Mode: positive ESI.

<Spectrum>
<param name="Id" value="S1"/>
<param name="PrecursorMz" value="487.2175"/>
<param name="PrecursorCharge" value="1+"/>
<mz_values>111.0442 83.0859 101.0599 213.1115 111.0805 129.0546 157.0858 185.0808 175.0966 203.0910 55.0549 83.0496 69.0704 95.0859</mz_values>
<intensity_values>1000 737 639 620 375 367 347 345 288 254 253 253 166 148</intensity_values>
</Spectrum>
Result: Fragments with one fitting formula: 111.0442 C6H7O2+, 101.0599 C5H9O2+, 95.0859 C7H11+, 83.0859 C6H11+, 83.0496 C5H7O+, 69.0704 C5H9+, 55.0549 C4H7+. tR 3.3 min.

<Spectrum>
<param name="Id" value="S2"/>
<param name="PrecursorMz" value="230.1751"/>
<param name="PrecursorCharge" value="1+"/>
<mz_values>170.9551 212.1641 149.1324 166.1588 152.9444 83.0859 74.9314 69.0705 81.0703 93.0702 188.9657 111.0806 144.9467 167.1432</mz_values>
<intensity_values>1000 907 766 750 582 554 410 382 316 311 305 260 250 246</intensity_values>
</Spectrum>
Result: Fragments with one fitting formula: 166.1588 C11H20N+, 111.0806 C7H11O+, 83.0859 C6H11+, 81.0703 C6H9+, 69.0705 C5H9+. tR 3.0 min.

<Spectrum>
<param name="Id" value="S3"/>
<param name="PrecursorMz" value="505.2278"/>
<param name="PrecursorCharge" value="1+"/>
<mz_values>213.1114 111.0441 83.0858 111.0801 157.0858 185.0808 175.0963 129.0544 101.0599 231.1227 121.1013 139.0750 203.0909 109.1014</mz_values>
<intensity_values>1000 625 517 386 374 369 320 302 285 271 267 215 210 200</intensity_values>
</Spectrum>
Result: Fragments with one fitting formula: 109.1014 C8H13+, 101.0599 C5H9O2+, 83.0858 C6H11+. tR 3.3 min.

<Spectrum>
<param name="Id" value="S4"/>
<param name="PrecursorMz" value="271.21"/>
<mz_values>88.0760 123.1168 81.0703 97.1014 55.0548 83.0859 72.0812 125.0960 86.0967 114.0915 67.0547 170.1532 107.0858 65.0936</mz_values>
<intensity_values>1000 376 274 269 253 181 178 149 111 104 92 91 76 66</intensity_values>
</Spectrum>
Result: Fragments with one fitting formula: 97.1014 C7H13+, 88.0760 C4H10NO+, 86.0967 C5H12N+, 83.0859 C6H11+, 81.0703 C6H9+, 72.0812 C4H10N+, 67.0547 C5H7+, 55.0548 C4H7+. tR 3.0 min.

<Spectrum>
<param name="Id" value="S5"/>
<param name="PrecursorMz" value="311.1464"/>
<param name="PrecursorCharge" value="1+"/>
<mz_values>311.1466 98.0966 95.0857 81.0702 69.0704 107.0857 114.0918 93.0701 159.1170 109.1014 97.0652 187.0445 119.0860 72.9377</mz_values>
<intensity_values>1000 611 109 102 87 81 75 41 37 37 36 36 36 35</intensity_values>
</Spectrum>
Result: Fragments with one fitting formula: 159.1170 C12H15+, 119.0860 C9H11+, 114.0918 C6H12NO+, 109.1014 C8H13+, 107.0857 C8H11+, 98.0966 C6H12N+, 97.0652 C6H9O+, 95.0857 C7H11+, 93.0701 C7H9+, 81.0702 C6H9+, 69.0704 C5H9+. tR 3.3 min.

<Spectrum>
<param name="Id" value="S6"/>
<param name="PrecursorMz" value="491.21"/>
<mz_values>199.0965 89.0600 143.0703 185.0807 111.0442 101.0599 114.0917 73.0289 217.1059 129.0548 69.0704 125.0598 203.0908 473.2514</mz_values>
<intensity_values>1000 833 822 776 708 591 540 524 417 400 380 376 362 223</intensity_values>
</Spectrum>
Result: Fragments with one fitting formula: 114.0917 C6H12NO+, 111.0442 C6H7O2+, 101.0599 C5H9O2+, 89.0600 C4H9O2+, 73.0289 C3H5O2+, 69.0704 C5H9+. tR 3.0 min.

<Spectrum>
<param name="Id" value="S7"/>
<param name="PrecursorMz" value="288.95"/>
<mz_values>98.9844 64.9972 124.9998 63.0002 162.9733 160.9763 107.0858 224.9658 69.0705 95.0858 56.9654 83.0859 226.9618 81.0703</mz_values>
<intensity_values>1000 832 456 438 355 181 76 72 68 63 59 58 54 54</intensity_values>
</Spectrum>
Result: Fragments with one fitting formula: 83.0859 C6H11+, 81.0703 C6H9+, 69.0705 C5H9+. tR 3.3 min.

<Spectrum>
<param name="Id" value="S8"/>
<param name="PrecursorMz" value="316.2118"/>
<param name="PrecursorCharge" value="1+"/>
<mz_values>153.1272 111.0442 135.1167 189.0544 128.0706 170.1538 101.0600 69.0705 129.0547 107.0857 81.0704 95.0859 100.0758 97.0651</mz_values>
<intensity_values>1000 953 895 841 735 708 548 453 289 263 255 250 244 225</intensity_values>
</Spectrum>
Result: Fragments with one fitting formula: 111.0442 C6H7O2+, 107.0857 C8H11+, 101.0600 C5H9O2+, 100.0758 C5H10NO+, 97.0651 C6H9O+, 95.0859 C7H11+, 81.0704 C6H9+, 69.0705 C5H9+. tR 3.4 min.

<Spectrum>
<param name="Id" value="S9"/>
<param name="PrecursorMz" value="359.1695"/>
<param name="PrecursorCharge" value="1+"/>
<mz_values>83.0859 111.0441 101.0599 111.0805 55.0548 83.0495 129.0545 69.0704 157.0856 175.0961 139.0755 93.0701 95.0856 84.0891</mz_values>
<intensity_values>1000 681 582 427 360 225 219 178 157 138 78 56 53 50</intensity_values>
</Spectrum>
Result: Fragments with one fitting formula: 101.0599 C5H9O2+, 95.0856 C7H11+, 93.0701 C7H9+, 83.0859 C6H11+, 83.0495 C5H7O+, 69.0704 C5H9+, 55.0548 C4H7+. tR 3.3 min.

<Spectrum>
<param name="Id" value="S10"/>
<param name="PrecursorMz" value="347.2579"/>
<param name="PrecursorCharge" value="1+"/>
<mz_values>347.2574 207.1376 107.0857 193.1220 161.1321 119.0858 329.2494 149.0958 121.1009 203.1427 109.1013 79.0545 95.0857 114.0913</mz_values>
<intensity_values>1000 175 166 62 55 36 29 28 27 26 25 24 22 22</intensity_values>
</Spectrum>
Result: Fragments with one fitting formula: 161.1321 C12H17+, 119.0858 C9H11+, 109.1013 C8H13+, 107.0857 C8H11+, 95.0857 C7H11+, 79.0545 C6H7+. tR 3.2 min.

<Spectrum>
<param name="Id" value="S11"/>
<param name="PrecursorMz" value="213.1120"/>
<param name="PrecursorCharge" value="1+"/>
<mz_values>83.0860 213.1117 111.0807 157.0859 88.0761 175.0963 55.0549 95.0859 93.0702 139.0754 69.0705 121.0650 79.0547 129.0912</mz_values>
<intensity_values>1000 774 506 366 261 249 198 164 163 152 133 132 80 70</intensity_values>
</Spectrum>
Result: Fragments with one fitting formula: 129.0912 C7H13O2+, 121.0650 C8H9O+, 111.0807 C7H11O+, 95.0859 C7H11+, 93.0702 C7H9+, 88.0761 C4H10NO+, 83.0860 C6H11+, 79.0547 C6H7+, 69.0705 C5H9+, 55.0549 C4H7+. tR 3.3 min.

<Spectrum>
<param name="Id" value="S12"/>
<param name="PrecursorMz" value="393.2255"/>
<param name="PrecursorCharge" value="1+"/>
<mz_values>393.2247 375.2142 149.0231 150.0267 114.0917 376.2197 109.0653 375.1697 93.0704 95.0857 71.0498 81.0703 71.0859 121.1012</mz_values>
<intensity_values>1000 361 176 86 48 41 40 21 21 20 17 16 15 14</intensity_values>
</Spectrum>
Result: Fragments with one fitting formula: 114.0917 C6H12NO+, 109.0653 C7H9O+, 95.0857 C7H11+, 93.0704 C7H9+. tR 3.1 min.

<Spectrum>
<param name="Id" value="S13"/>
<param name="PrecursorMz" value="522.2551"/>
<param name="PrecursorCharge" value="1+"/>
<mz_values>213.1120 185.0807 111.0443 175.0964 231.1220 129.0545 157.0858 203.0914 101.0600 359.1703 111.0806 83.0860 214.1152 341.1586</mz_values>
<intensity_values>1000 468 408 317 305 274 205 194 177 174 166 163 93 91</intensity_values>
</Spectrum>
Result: Fragments with one fitting formula: 111.0806 C7H11O+, 111.0443 C6H7O2+, 101.0600 C5H9O2+, 83.0860 C6H11+. tR 3.3 min.

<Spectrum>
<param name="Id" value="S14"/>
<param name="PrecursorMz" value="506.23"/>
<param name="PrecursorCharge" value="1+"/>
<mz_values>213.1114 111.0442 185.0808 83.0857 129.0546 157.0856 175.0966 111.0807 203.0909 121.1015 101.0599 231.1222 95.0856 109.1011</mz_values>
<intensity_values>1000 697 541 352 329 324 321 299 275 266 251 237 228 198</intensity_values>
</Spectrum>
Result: Fragments with one fitting formula: 111.0807 C7H11O+, 111.0442 C6H7O2+, 109.1011 C8H13+, 101.0599 C5H9O2+, 95.0856 C7H11+, 83.0857 C6H11+. tR 3.3 min.

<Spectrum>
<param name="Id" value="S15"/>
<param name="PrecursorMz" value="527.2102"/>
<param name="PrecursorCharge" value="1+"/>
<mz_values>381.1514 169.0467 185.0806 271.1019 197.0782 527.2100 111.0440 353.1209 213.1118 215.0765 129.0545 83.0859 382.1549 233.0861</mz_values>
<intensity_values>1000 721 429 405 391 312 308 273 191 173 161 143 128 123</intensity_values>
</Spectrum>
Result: Fragments with one fitting formula: 83.0859 C6H11+. tR 3.3 min.

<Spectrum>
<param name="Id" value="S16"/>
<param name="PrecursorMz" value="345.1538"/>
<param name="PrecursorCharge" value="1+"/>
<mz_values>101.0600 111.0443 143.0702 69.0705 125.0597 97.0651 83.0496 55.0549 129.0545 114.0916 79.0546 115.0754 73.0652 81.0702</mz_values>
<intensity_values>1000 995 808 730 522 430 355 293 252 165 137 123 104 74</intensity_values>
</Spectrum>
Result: Fragments with one fitting formula: 114.0916 C6H12NO+, 111.0443 C6H7O2+, 101.0600 C5H9O2+, 97.0651 C6H9O+, 83.0496 C5H7O+, 81.0702 C6H9+, 79.0546 C6H7+, 73.0652 C4H9O+, 69.0705 C5H9+, 55.0549 C4H7+. tR 3.1 min.

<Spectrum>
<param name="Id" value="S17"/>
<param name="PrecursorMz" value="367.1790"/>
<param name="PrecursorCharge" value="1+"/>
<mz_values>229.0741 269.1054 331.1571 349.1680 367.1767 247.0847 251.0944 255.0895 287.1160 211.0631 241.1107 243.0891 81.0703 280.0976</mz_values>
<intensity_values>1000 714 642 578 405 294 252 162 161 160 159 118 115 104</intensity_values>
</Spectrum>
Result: Fragments with one fitting formula: 81.0703 C6H9+. tR 3.3 min.

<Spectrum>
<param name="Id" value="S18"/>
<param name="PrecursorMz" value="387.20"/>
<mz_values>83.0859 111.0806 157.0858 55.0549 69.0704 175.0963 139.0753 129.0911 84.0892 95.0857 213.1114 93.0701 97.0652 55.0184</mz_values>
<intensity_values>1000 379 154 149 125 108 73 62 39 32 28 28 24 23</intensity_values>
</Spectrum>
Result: Fragments with one fitting formula: 111.0806 C7H11O+, 83.0859 C6H11+, 69.0704 C5H9+, 55.0549 C4H7+. tR 3.1 min.

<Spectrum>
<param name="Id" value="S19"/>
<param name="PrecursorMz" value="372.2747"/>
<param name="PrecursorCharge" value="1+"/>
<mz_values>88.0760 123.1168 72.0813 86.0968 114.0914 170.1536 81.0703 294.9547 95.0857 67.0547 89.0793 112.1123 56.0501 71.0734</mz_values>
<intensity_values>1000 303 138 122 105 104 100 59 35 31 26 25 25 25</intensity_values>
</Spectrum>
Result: Fragments with one fitting formula: 88.0760 C4H10NO+, 86.0968 C5H12N+, 81.0703 C6H9+, 72.0813 C4H10N+. tR 3.1 min.

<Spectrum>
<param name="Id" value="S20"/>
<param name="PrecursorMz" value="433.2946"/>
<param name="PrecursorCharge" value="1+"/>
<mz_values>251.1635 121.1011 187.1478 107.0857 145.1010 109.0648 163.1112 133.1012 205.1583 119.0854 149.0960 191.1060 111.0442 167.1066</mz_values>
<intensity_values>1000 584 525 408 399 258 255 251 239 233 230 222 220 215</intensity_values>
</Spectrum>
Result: Fragments with one fitting formula: 145.1010 C11H13+, 119.0854 C9H11+, 111.0442 C6H7O2+, 107.0857 C8H11+. tR 3.3 min.

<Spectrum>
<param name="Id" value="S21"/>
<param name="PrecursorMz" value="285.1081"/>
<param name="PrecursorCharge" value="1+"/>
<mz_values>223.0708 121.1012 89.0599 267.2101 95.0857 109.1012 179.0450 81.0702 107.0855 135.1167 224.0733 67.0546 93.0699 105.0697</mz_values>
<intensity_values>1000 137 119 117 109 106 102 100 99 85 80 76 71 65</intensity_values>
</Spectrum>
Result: Fragments with one fitting formula: 109.1012 C8H13+, 107.0855 C8H11+, 105.0697 C8H9+, 95.0857 C7H11+, 93.0699 C7H9+, 89.0599 C4H9O2+, 81.0702 C6H9+, 67.0546 C5H7+. tR 3.2 min.

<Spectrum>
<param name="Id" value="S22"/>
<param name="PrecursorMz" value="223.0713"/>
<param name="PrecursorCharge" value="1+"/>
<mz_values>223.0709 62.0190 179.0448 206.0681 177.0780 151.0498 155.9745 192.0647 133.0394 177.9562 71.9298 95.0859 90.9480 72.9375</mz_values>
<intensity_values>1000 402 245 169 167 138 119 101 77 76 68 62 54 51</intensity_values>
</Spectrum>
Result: Unassigned. tR 3.2 min.

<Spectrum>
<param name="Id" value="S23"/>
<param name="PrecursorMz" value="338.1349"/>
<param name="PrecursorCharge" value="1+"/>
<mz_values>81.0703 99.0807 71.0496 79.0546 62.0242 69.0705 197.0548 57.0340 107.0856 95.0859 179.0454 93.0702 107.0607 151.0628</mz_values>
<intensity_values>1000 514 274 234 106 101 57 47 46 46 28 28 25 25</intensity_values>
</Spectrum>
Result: Fragments with one fitting formula: 99.0807 C6H11O+, 81.0703 C6H9+, 79.0546 C6H7+, 71.0496 C4H7O+, 69.0705 C5H9+. tR 3.1 min.

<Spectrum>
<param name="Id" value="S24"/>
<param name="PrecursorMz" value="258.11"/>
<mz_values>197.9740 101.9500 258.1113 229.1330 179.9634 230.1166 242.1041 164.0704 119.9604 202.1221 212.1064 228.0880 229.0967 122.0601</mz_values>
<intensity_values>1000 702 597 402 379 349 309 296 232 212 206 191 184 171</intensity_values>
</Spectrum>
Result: No confident match or formula. tR 3.0 min.

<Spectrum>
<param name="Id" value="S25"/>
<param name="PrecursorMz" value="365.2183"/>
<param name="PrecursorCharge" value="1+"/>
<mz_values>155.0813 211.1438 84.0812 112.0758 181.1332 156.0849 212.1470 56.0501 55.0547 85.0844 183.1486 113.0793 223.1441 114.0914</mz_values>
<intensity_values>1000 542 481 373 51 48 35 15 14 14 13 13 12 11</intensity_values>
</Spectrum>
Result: Fragments with one fitting formula: 112.0758 C6H10NO+, 84.0812 C5H10N+. tR 3.0 min.

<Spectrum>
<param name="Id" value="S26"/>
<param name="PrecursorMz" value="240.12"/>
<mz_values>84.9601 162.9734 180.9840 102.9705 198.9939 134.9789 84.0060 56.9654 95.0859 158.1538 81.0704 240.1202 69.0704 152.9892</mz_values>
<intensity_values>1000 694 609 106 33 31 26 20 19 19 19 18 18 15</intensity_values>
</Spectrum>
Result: Reads as inorganic or metal-containing ion. tR 3.4 min.

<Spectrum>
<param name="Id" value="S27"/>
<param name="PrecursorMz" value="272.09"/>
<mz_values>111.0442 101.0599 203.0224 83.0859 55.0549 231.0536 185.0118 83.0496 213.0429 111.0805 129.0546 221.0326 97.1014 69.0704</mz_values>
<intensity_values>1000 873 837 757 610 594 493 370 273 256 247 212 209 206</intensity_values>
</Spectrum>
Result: Fragments with one fitting formula: 101.0599 C5H9O2+, 97.1014 C7H13+, 83.0859 C6H11+, 83.0496 C5H7O+, 69.0704 C5H9+, 55.0549 C4H7+. tR 3.3 min.

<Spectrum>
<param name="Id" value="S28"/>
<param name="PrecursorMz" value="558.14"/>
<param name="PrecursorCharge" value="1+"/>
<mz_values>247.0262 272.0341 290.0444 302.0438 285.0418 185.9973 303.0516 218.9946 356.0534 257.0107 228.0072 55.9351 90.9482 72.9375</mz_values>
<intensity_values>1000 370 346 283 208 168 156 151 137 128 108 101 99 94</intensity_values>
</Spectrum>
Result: No confident match or formula. tR 3.3 min.

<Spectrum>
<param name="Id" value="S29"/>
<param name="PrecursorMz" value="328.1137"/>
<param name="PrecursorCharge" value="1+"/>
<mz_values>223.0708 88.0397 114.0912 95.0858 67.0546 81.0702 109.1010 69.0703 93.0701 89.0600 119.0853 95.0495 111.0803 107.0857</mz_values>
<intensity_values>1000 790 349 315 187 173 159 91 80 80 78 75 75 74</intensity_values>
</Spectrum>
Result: Fragments with one fitting formula: 119.0853 C9H11+, 109.1010 C8H13+, 107.0857 C8H11+, 95.0858 C7H11+, 95.0495 C6H7O+, 93.0701 C7H9+, 89.0600 C4H9O2+, 88.0397 C3H6NO2+, 81.0702 C6H9+, 69.0703 C5H9+, 67.0546 C5H7+. tR 3.2 min.

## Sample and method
Sample origin: Euphorbiaceae
Mass spectrometer: Q-Exactive Plus
Preparation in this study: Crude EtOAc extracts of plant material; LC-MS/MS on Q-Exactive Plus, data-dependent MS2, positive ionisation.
Material: plant crude extract
Extract: ethyl acetate
Setting: New Caledonia
Method: Q-Exactive Plus, ddMS2, positive mode
Title: New Caledonian Euphorbiaceae part2
